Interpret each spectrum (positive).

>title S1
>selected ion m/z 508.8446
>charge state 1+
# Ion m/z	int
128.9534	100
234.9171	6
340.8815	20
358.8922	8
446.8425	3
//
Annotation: Reads as inorganic or metal-containing ion. Confidence 0.80. tR 16.5 min. Collision energy 35.

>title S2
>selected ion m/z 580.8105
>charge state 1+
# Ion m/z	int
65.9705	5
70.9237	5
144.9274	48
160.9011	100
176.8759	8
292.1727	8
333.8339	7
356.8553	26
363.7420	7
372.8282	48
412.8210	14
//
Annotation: Reads as inorganic or metal-containing ion. Confidence 0.80. tR 17.3 min. Collision energy 35.

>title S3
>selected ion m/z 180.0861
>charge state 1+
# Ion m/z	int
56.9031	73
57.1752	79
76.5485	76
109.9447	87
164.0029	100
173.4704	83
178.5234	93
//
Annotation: Tentative composition C6H14NO5+. Much of the strong signal is not assigned to this ion. The spectrum may be mixed. tR 17.9 min. Collision energy 35.

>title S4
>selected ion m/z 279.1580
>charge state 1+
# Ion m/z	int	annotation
67.9111	3
114.1323	3
149.0229	100	C8H5O3+
167.0860	4	C13H11+
195.0809	4
//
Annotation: Likely formula C16H22O4 ([M+H]+, ion C16H23O4+). Class: Benzene and substituted derivatives. Confidence 0.72. tR 19.3 min. Collision energy 35.
Ranked candidates for C16H22O4 [M+H]+: Diisobutyl phthalate, CC(C)COC(=O)c1ccccc1C(=O)OCC(C)C, p=30% | Dibutyl phthalate, CCCCOC(=O)c1ccccc1C(=O)OCCCC, p=7% | something else, p=63%

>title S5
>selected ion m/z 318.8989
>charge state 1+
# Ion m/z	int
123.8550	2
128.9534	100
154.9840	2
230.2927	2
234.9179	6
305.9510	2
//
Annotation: Reads as inorganic or metal-containing ion. Confidence 0.65. tR 19.7 min. Collision energy 35.

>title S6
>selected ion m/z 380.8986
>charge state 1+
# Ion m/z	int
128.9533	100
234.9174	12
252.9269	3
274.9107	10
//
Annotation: Reads as inorganic or metal-containing ion. Confidence 0.80. tR 20.1 min. Collision energy 35.

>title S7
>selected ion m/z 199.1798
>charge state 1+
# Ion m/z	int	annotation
69.0704	16	C5H9+
74.0969	100	C4H12N+
80.0801	9
100.0758	50	C5H10NO+ loss of C6H13N
158.8718	10
199.1803	52	C11H23N2O+ (precursor)
//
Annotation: Likely formula C11H22N2O ([M+H]+, ion C11H23N2O+). Class: Organic carbonic acids and derivatives. Confidence 0.90. tR 20.2 min. Collision energy 35.
Ranked candidates for C11H22N2O [M+H]+: 3-cyclohexyl-1,1-diethylurea, CCN(CC)C(=O)NC1CCCCC1, p=43% | something else, p=57%

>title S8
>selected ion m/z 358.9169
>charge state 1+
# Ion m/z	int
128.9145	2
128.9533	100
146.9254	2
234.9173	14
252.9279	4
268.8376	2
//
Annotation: Reads as inorganic or metal-containing ion. Confidence 0.80. tR 20.2 min. Collision energy 35.

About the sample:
Organism or sample type: Mus musculus
MS platform: Thermo Q Exactive Orbitrap
Sample: time: embryonic day 15; treatment: 13C-glucose infusion of dam for 3 hours; genotype: wild type dam; material: maternal serum; health: normal pregnancy (euglycemic)
Dataset: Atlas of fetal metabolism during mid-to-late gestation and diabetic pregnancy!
